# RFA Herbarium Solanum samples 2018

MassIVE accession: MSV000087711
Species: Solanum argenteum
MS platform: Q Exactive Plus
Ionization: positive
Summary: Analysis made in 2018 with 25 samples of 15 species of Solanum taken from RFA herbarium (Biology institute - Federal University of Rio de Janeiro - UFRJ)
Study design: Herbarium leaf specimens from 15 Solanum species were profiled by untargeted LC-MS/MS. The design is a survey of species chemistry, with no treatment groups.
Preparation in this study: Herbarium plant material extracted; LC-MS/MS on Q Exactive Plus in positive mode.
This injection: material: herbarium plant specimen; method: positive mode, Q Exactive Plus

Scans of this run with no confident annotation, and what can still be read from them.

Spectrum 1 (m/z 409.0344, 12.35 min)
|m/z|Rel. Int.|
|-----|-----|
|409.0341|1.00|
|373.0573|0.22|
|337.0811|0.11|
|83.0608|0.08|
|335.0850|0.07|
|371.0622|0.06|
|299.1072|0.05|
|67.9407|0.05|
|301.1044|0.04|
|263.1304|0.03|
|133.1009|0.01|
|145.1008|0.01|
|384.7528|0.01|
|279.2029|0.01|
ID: Losses from the precursor: HCl to 373.0573. Low-mass fragments fit 145.1008 C11H13+, 133.1009 C10H13+.

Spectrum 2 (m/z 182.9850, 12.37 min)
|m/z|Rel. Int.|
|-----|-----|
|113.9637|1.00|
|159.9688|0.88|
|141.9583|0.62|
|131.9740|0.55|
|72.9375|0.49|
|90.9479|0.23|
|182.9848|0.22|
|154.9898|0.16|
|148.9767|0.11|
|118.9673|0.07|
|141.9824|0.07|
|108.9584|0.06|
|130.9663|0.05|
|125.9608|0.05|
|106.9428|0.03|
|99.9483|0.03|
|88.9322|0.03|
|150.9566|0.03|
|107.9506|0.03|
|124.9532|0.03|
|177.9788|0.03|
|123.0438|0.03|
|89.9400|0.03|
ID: Likely inorganic or metal-containing ion. Estimated probability 0.80.

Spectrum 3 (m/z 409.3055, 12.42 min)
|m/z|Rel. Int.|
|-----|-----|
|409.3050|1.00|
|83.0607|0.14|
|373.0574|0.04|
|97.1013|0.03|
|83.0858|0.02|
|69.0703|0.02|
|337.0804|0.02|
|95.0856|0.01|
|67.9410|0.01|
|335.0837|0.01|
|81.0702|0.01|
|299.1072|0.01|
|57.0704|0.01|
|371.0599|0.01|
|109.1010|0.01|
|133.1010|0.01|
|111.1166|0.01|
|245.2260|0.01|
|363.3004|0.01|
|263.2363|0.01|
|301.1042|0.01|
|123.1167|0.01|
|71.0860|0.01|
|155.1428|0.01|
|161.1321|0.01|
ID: Formula candidates: C23H41N2O4+ 0.86. If right, neutral C23H40N2O4, [M+H]+. Assuming C23H41N2O4+: peaks explained: 363.3004 C22H39N2O2+, 263.2363 C18H31O+, 245.2260 C18H29+, 133.1010 C10H13+, 123.1167 C9H15+, 111.1166 C8H15+, 109.1010 C8H13+, 97.1013 C7H13+, 95.0856 C7H11+, 83.0858 C6H11+, 83.0607 C4H7N2+, 81.0702 C6H9+, 69.0703 C5H9+, 57.0704 C4H9+.
